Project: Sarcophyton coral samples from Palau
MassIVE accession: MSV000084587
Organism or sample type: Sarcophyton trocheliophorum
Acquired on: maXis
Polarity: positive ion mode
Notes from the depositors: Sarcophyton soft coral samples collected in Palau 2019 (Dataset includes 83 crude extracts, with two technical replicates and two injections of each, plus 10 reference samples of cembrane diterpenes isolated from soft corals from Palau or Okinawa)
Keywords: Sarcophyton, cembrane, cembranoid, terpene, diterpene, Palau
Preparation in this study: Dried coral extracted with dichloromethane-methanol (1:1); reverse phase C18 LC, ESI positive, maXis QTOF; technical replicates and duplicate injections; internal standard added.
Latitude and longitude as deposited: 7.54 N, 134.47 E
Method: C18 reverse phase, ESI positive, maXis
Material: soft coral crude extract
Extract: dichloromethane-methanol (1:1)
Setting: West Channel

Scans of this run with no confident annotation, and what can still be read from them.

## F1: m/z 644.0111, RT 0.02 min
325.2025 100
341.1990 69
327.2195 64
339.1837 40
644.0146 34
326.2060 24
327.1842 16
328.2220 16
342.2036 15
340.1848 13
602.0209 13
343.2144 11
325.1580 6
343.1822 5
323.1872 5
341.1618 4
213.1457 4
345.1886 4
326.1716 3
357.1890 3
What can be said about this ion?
Reads as inorganic or metal-containing ion. This scan alone may not settle the call.

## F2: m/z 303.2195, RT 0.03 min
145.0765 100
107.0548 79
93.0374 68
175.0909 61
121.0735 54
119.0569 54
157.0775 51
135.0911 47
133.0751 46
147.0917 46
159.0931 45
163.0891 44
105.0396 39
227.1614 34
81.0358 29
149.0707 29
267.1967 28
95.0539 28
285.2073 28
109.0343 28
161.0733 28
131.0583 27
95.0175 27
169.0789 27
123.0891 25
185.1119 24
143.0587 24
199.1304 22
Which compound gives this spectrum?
Precursor loses H2O to 285.2073, 2 H2O to 267.1967.

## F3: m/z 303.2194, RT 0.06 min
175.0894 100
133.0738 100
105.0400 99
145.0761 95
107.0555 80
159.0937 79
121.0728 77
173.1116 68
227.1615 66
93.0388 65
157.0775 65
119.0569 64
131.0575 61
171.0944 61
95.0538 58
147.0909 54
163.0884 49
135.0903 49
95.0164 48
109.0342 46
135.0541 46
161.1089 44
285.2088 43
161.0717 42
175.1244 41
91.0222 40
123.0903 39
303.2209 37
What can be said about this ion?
Precursor loses H2O to 285.2088.

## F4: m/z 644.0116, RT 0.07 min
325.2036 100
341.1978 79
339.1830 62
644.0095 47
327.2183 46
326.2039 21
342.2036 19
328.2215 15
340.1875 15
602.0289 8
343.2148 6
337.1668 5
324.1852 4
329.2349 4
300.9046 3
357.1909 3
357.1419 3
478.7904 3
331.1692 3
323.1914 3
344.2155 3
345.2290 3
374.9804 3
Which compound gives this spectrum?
Reads as inorganic or metal-containing ion. This scan alone may not settle the call.

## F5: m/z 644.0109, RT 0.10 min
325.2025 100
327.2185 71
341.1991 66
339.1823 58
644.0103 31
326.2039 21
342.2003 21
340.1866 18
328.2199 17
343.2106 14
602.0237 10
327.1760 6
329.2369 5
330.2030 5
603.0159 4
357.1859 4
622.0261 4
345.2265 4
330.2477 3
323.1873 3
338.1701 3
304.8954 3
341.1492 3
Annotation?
Reads as inorganic or metal-containing ion. This scan alone may not settle the call.

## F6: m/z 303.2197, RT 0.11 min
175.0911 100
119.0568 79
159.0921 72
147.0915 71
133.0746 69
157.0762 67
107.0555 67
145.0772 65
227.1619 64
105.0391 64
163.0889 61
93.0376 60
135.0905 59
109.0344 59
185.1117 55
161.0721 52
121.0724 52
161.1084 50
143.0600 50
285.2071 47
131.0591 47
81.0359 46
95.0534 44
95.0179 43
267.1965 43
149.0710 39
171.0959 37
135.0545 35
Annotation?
Unassigned.

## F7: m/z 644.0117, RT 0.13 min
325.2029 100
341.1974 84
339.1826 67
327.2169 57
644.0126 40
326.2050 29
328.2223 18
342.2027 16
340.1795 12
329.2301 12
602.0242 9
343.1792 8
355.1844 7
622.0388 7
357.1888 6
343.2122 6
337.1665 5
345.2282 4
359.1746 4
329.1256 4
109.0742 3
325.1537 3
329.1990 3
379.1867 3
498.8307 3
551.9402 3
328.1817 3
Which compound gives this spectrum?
Reads as inorganic or metal-containing ion. This scan alone may not settle the call.

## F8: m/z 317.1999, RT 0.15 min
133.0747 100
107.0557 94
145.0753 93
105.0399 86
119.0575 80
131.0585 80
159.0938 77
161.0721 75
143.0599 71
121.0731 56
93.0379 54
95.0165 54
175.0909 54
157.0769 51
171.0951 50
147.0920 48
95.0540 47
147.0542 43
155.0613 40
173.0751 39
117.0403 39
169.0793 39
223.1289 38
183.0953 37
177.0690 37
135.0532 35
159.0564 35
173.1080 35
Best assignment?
No confident match or formula.

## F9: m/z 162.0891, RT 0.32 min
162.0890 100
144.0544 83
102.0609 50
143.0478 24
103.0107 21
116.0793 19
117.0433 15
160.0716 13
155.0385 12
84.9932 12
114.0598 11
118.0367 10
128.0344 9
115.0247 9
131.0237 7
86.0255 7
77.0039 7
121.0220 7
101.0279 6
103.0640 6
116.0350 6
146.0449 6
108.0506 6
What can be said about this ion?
No confident match or formula.

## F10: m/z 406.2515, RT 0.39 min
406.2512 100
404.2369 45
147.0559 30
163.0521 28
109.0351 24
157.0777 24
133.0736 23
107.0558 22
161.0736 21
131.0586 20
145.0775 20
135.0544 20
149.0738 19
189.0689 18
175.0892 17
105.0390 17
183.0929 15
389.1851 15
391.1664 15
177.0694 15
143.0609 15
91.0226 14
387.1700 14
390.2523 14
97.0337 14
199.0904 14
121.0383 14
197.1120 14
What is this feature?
Unknown.

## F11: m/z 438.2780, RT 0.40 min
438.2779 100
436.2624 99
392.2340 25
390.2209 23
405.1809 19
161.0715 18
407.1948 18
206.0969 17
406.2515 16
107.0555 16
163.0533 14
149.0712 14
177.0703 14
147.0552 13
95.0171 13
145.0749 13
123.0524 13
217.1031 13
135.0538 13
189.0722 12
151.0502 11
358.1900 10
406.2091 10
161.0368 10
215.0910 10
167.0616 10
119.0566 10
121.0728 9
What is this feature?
Precursor loses CH4O to 406.2515.

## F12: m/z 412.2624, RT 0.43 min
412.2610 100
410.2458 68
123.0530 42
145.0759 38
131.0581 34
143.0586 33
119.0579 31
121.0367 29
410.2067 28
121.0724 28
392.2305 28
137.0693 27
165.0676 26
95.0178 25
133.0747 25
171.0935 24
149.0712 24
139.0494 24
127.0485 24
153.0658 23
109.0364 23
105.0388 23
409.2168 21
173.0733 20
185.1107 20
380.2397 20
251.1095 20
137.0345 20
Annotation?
Low-mass fragments fit 153.0658 C7H9N2O2+.

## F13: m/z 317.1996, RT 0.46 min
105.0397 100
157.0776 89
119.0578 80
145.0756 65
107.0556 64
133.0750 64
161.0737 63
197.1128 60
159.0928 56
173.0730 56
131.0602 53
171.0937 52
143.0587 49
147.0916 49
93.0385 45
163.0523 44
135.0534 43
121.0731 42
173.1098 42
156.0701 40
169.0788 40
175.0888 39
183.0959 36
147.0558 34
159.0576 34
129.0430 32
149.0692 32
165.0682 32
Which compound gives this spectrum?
Unknown.

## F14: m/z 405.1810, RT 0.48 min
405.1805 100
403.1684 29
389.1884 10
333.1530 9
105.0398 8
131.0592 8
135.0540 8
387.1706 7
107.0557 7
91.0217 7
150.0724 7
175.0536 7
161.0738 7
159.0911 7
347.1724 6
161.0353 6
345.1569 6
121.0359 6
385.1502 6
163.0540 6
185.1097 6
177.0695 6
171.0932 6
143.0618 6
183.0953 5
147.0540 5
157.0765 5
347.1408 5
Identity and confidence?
Ion formula probably C24H25N2O4+. This scan alone may not settle the call.

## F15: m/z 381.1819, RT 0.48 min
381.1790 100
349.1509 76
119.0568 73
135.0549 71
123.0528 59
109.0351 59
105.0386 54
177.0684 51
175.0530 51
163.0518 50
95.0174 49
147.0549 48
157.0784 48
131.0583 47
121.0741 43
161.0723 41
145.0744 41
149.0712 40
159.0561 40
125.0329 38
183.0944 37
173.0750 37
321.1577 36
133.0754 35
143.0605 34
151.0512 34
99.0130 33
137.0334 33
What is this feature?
Composition C22H25N2O4+; not identified further. This scan alone may not settle the call.

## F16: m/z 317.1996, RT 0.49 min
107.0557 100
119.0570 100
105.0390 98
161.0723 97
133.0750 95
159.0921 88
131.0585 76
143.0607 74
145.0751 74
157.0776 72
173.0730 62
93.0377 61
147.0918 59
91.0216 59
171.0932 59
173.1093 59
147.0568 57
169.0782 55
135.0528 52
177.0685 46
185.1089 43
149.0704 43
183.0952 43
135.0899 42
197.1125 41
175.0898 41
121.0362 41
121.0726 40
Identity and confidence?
Unknown.

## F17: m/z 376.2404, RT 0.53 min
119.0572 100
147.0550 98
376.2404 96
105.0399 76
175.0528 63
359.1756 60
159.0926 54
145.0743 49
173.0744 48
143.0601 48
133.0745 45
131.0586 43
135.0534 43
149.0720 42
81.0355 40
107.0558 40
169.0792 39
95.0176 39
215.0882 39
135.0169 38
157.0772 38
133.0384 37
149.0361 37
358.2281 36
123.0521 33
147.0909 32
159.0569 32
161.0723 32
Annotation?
Precursor loses H2O to 358.2281.

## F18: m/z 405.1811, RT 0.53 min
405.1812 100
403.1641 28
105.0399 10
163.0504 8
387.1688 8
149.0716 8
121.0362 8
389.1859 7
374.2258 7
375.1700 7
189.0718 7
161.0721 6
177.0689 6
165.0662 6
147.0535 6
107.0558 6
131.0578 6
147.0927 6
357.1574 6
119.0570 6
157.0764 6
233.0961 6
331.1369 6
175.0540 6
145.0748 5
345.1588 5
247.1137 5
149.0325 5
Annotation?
Ion formula probably C24H25N2O4+. This scan alone may not settle the call.

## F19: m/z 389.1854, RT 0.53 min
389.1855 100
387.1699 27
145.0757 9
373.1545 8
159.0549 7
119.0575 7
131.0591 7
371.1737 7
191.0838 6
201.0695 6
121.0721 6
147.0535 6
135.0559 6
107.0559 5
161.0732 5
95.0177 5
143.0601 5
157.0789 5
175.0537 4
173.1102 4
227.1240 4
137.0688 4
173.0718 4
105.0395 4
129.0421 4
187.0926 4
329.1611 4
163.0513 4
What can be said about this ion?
Precursor loses H2O to 371.1737. Low-mass fragments fit 159.0549 C9H7N2O+.
